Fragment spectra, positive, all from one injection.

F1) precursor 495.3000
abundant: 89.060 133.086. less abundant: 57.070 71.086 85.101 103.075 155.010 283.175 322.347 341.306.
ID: Small ions: 89.060 C4H9O2+, 85.101 C6H13+, 71.086 C5H11+, 57.070 C4H9+. No formula scored well. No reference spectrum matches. Observed at 5.1 min.

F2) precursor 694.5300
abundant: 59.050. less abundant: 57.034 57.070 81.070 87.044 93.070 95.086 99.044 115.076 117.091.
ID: Small ions: 95.086 C7H11+, 93.070 C7H9+, 87.044 C4H7O2+, 81.070 C6H9+, 59.050 C3H7O+, 57.070 C4H9+, 57.034 C3H5O+. Tentative formulas, best first: C40H72NO8+ (100% of fragment height). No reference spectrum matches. Observed at 6.2 min.

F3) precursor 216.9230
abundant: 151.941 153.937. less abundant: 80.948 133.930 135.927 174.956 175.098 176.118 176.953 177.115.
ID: Reads as inorganic or metal-containing ion. Confidence 0.80. Observed at 7.7 min.

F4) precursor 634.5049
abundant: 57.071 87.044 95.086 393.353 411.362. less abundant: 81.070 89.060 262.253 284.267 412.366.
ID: Ion formula probably C38H68NO6+. Confidence 0.63. Observed at 6.0 min.
Assigned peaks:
- 57.071: C4H9+
- 81.070: C6H9+
- 87.044: C4H7O2+
- 95.086: C7H11+
- 262.253: C18H32N+
- 411.362: C29H47O+

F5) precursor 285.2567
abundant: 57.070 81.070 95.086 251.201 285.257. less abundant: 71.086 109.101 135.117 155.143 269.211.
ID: Small ions: 135.117 C10H15+, 109.101 C8H13+, 95.086 C7H11+, 81.070 C6H9+, 71.086 C5H11+, 57.070 C4H9+. No formula scored well. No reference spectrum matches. Observed at 4.0 min.

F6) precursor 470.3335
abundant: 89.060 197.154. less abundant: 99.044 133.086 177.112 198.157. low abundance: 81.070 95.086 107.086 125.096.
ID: Small ions: 107.086 C8H11+, 95.086 C7H11+, 89.060 C4H9O2+, 81.070 C6H9+. Tentative formulas, best first: C22H48NO9+ (95% of fragment height). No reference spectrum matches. Observed at 3.2 min.

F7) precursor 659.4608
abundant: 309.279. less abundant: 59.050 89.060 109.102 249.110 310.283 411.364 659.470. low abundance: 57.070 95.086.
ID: Small ions: 109.102 C8H13+, 95.086 C7H11+, 89.060 C4H9O2+, 59.050 C3H7O+, 57.070 C4H9+. No formula scored well. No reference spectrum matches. Observed at 6.4 min.

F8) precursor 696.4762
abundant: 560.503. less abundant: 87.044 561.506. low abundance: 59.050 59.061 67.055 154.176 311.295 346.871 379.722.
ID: Small ions: 87.044 C4H7O2+, 59.050 C3H7O+. Tentative formulas, best first: C42H67NO5P+ (76% of fragment height). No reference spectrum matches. Observed at 7.0 min.

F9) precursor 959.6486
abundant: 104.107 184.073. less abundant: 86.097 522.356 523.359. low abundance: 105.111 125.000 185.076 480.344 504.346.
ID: Small ions: 104.107 C5H14NO+, 86.097 C5H12N+. No formula scored well. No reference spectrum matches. Observed at 4.2 min.

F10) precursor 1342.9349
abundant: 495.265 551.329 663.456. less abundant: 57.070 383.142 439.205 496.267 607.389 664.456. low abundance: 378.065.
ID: Ion formula probably C84H130NO8P2+. This ion alone may not settle the call. Observed at 7.2 min.

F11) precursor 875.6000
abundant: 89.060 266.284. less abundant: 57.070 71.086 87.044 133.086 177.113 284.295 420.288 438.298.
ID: Small ions: 89.060 C4H9O2+, 87.044 C4H7O2+, 71.086 C5H11+, 57.070 C4H9+. No formula scored well. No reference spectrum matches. Observed at 4.2 min.

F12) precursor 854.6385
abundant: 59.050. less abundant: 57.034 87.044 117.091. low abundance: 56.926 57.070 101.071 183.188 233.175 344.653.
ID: Small ions: 101.071 C4H9N2O+, 87.044 C4H7O2+, 59.050 C3H7O+, 57.070 C4H9+, 57.034 C3H5O+. No formula scored well. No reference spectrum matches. Observed at 6.3 min.

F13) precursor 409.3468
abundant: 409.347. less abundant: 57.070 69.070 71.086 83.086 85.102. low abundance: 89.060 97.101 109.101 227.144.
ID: Ion formula C29H45O+; adduct and structure open. Likely class: Steroids and steroid derivatives. A better scan would help confirm this. Confidence 0.93. Observed at 6.6 min.
Assigned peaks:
- 57.070: C4H9+
- 69.070: C5H9+
- 71.086: C5H11+
- 83.086: C6H11+
- 85.102: C6H13+
- 97.101: C7H13+
- 109.101: C8H13+
- 227.144: C16H19O+ (C13H26 lost)
- 409.347: C29H45O+ (precursor)
Structure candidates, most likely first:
- CCC(C=CC(C)C1CCC2C3CC(=O)C4=CC=CCC4(C)C3CCC12C)C(C)C as [M+H]+: 0.07
- CCC(C=CC(C)C1CCC2C3C(=O)C=C4C=CCCC4(C)C3CCC12C)C(C)C as [M+H]+: 0.05
- CCC(C=CC(C)C1CCC2C3C=CC4(OO)CC(O)CCC4(C)C3CCC12C)C(C)C as [M+H-2H2O]+: 0.03
- something else: 0.85

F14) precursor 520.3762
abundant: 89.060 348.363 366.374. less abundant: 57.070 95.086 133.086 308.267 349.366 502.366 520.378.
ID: Tentatively the lipid LPE O-22:2 (C27H54NO6P, [M+H]+). Confidence 0.56. Observed at 5.1 min.
Assigned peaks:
- 57.070: C4H9+
- 95.086: C7H11+
- 348.363: C24H46N+ (C3H9O6P lost)
- 366.374: C24H48NO+ (C3H7O5P lost)
- 502.366: C27H53NO5P+ (H2O lost)
- 520.378: C27H55NO6P+ (precursor)

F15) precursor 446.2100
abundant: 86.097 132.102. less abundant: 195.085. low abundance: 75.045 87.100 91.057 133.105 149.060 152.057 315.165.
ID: Small ions: 86.097 C5H12N+. Tentative formulas, best first: C23H32N3O4S+ (83% of fragment height). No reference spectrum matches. Observed at 0.4 min.

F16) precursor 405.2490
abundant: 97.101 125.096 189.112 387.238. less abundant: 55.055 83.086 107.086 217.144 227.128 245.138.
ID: Ion formula probably C20H37O8+. Observed at 3.0 min.
Assigned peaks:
- 55.055: C4H7+
- 83.086: C6H11+
- 97.101: C7H13+
- 107.086: C8H11+
- 125.096: C8H13O+
- 189.112: C9H17O4+
- 217.144: C11H21O4+ (C9H16O4 lost)
- 227.128: C12H19O4+ (C8H18O4 lost)
- 245.138: C12H21O5+ (C8H16O3 lost)
- 387.238: C20H35O7+ (H2O lost)

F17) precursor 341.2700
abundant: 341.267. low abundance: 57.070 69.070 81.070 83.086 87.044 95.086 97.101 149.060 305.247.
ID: Ion C20H37O4+, likely [M+H]+ of C20H36O4; structure open. Confidence 0.82. Observed at 4.5 min.
Assigned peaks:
- 57.070: C4H9+
- 69.070: C5H9+
- 81.070: C6H9+
- 83.086: C6H11+
- 87.044: C4H7O2+
- 95.086: C7H11+
- 97.101: C7H13+
- 149.060: C9H9O2+ (C11H28O2 lost)
- 305.247: C20H33O2+ (2 H2O lost)
- 341.267: C20H37O4+ (precursor)

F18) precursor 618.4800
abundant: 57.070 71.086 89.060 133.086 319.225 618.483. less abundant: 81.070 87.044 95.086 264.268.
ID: Small ions: 95.086 C7H11+, 89.060 C4H9O2+, 87.044 C4H7O2+, 81.070 C6H9+, 71.086 C5H11+, 57.070 C4H9+. No formula scored well. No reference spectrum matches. Observed at 5.7 min.

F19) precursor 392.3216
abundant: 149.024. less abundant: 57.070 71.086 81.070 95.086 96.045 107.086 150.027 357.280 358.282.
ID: Small ions: 107.086 C8H11+, 95.086 C7H11+, 81.070 C6H9+, 71.086 C5H11+, 57.070 C4H9+. No formula scored well. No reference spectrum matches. Observed at 3.3 min.

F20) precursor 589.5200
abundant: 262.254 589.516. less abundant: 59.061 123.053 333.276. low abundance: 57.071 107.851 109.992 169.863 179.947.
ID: Small ions: 59.061 C2H7N2+, 57.071 C4H9+. No formula scored well. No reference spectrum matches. Observed at 7.6 min.

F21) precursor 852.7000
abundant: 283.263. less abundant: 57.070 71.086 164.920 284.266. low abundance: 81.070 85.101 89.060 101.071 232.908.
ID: Small ions: 71.086 C5H11+, 57.070 C4H9+. No formula scored well. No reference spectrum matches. Observed at 7.5 min.

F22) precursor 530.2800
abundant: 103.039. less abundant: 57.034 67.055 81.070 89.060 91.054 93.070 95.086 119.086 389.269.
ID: Small ions: 119.086 C9H11+, 103.039 C4H7O3+, 95.086 C7H11+, 93.070 C7H9+, 91.054 C7H7+, 89.060 C4H9O2+, 81.070 C6H9+, 67.055 C5H7+, 57.034 C3H5O+. Tentative formulas, best first: C26H44NO8S+ (100% of fragment height). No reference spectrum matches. Observed at 4.1 min.

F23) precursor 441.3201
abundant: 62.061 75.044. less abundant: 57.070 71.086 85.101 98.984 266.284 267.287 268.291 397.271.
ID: Small ions: 85.101 C6H13+, 75.044 C3H7O2+, 71.086 C5H11+, 62.061 C2H8NO+, 57.070 C4H9+. No formula scored well. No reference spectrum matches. Observed at 4.1 min.

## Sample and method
Sample origin: Homo sapiens
Acquired on: Q Exactive
Study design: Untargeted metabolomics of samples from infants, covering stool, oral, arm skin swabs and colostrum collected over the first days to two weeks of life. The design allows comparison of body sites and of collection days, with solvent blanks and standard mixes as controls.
This injection: extract: ethanol-water (9:1); material: feces; method: C18 reverse phase, positive ESI, Q Exactive; time: day 2
